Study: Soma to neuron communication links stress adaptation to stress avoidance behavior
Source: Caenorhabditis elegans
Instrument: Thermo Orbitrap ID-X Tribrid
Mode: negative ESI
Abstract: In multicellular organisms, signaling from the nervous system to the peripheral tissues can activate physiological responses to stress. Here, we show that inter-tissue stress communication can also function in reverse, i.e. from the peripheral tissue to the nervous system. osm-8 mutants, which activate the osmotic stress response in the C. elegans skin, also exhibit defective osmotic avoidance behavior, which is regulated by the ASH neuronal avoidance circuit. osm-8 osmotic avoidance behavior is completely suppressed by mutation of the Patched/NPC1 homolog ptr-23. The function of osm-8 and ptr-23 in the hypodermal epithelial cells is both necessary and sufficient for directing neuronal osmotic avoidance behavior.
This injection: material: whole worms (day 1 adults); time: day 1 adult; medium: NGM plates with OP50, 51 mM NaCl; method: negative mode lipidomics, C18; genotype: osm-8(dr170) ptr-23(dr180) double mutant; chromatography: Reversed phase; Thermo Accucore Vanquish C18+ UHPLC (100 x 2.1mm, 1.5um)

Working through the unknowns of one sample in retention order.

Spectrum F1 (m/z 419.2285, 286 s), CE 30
51.8494, 23
57.0346, 39 <C3H5O->
59.0140, 100 <C2H3O2->
59.3583, 22
61.8147, 25
97.0667, 27 <C6H9O->
100.4511, 25
298.3955, 27
Interpretation: Composition C20H35O9-; not identified further. This scan alone may not settle the call. The spectrum may be mixed.

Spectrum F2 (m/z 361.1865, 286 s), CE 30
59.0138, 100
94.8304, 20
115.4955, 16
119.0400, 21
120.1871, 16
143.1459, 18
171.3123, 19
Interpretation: Composition C17H29O8-; not identified further. Much of the strong signal is not assigned to this ion. The spectrum may be mixed.

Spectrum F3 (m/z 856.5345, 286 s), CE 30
118.8740, 15
184.1963, 15
188.2220, 15
224.0709, 15 <C14H10NO2->
241.2168, 100 <C15H29O2->
277.2183, 19 <C18H29O2->
279.2335, 21 <C18H31O2->
281.2498, 56
304.7866, 16
315.1992, 39 <C23H25N-•>
408.8514, 16
409.1190, 15
467.0077, 18
537.6514, 20
Interpretation: Ion formula probably C45H79NO12P-. This scan alone may not settle the call.

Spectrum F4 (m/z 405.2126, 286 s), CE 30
59.0137, 100 <C2H3O2->
113.0609, 20 <C6H9O2->
118.0093, 18
128.9341, 20
294.0262, 21
335.9053, 20
Interpretation: Ion formula probably C19H33O9-. The spectrum may be mixed.

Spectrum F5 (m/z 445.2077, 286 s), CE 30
59.0138, 100 <C2H3O2->
74.2279, 18
106.8175, 16
145.3569, 17
Interpretation: Ion formula probably C21H33O10-. This scan alone may not settle the call. The spectrum may be mixed.

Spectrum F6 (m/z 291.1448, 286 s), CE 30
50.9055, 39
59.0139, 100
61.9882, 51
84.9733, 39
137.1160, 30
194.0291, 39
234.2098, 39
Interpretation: Composition C13H23O7-; not identified further. Another ion of the same compound would help confirm this. Much of the strong signal is not assigned to this ion.

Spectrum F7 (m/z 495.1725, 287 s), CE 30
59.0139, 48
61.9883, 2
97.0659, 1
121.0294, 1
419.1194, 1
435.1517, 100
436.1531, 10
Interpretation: Mass differences fit C2H4O2 to 435.1517. Ranked ion formulas (unconfirmed): C20H31O14-, score 0.46; C21H27N4O10-, score 0.45.

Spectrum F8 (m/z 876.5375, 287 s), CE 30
170.8538, 23
267.2339, 37 <C17H31O2->
277.2187, 29
279.2343, 84
281.2481, 43 <C18H33O2->
293.2133, 100
301.2188, 89
315.1951, 31 <C13H32O6P->
375.2094, 27 <C22H32O3P->
802.5163, 71 <C46H75O9P-•>
Interpretation: Ion formula probably C48H79NO11P-.

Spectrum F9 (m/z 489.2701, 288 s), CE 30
59.0138, 100 <C2H3O2->
68.9409, 28
87.0087, 32 <C3H3O3->
99.0443, 29 <C5H7O2->
124.9611, 30
133.9376, 28
167.0035, 29
283.2639, 43 <C18H35O2->
Interpretation: Ion formula probably C24H41O10-. Another ion of the same compound would help confirm this. The spectrum may be mixed.

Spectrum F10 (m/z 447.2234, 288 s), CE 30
50.0438, 26
59.0139, 100 <C2H3O2->
155.1101, 25
192.9024, 27
219.0510, 67 <C8H11O7->
308.1780, 28
Interpretation: Ion formula probably C21H35O10-.

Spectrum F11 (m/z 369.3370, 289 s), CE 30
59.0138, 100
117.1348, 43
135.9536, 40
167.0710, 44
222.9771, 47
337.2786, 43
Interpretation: Composition C23H45O3-; not identified further. This scan alone may not settle the call. The spectrum may be mixed.

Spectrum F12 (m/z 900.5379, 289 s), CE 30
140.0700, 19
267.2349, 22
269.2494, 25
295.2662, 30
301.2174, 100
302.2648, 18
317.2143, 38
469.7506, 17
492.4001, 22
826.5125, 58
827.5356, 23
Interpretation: Ion formula probably C50H79NO11P-. This scan alone may not settle the call.

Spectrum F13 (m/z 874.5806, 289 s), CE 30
128.8854, 10
139.1131, 8 <C9H15O->
254.1393, 7 <C13H20NO4->
281.2485, 61 <C18H33O2->
282.2538, 9
293.2125, 17 <C18H29O3->
301.2189, 11
311.2224, 100 <C18H31O4->
312.2253, 11
506.3251, 13 <C25H49NO7P->
564.7844, 9
800.5413, 56
801.5424, 10
Interpretation: Tentatively the lipid PC 36:3;O2 (C44H82NO10P, [M+CH3COO]-).

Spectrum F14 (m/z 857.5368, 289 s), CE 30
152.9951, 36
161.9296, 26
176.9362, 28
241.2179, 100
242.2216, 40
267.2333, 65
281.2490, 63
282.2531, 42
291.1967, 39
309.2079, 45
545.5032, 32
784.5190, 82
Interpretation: Ion formula probably C45H79NO12P-. What was isolated is the M+1 isotope of that ion.

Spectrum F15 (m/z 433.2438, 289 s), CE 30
59.0138, 72 <C2H3O2->
61.9885, 18
87.0089, 21 <C3H3O3->
113.0603, 17 <C6H9O2->
166.9279, 11
255.2332, 23 <C16H31O2- loss of C5H6O7>
401.1225, 100
Interpretation: Ion formula probably C21H37O9-. This scan alone may not settle the call. The spectrum may be mixed.

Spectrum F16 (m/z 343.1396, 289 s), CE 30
59.0138, 100 <C2H3O2->
87.0087, 29 <C3H3O3->
88.1018, 20
97.0667, 30 <C6H9O->
287.0011, 23
341.2220, 22
343.1381, 22 <C16H23O8- precursor>
Interpretation: Ion formula probably C16H23O8-. The spectrum may be mixed.

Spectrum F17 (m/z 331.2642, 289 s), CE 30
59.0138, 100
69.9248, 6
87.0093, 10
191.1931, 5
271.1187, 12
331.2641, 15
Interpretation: Ranked ion formulas (unconfirmed): C22H35O2-, score 0.46. The spectrum may be mixed.

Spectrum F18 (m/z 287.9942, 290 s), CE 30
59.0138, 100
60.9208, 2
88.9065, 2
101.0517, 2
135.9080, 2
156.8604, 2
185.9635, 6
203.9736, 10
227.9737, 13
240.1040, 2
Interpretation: Mass differences fit C2H4O2 to 227.9737. Ranked ion formulas (unconfirmed): C10H8Cl2N3O3-, score 0.27.

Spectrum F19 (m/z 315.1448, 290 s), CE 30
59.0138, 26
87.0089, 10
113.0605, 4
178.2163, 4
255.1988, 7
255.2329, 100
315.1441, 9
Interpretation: Composition C15H23O7-; not identified further. Another ion of the same compound would help confirm this. Much of the strong signal is not assigned to this ion.

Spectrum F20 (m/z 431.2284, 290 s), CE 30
59.0138, 66 <C2H3O2->
87.0091, 13 <C3H3O3->
97.0655, 10 <C6H9O->
143.0713, 13 <C7H11O3->
160.8940, 10
164.9522, 9
255.2333, 79 <C16H31O2- loss of C5H4O7>
399.1226, 100
400.1211, 14
Interpretation: Ion formula probably C21H35O9-. This scan alone may not settle the call. The spectrum may be mixed.

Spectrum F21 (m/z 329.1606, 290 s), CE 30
53.8931, 16
57.0347, 17 <C3H5O->
59.0138, 92 <C2H3O2->
68.9413, 16
87.0086, 36 <C3H3O3->
99.0447, 23 <C5H7O2->
143.0714, 41 <C7H11O3- loss of C9H14O4>
311.2229, 22
329.1603, 100 <C16H25O7- precursor>
Interpretation: Ion formula probably C16H25O7-.

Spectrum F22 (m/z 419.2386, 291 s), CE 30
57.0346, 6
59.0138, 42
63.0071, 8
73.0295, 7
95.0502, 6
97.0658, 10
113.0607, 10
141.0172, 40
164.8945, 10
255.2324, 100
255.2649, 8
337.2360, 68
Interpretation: No annotation.

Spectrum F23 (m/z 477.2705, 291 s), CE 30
57.0346, 39 <C3H5O->
59.0139, 100 <C2H3O2->
61.9883, 32
90.0204, 23
97.0661, 39 <C6H9O->
99.0451, 34 <C5H7O2->
277.9925, 24
465.7981, 24
Interpretation: Ion formula probably C23H41O10-. Another ion of the same compound would help confirm this. The spectrum may be mixed.

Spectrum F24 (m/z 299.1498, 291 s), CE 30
59.0140, 50 <C2H3O2->
87.0090, 55 <C3H3O3->
217.0024, 44
292.0023, 23
299.1517, 100 <C15H23O6- precursor>
Interpretation: Ion formula probably C15H23O6-. This scan alone may not settle the call. The spectrum may be mixed.

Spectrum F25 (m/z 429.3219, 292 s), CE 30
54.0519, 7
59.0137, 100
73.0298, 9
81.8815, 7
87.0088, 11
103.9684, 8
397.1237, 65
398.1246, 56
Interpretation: Ion formula probably C24H45O6-. This scan alone may not settle the call. Much of the strong signal is not assigned to this ion. The spectrum may be mixed.
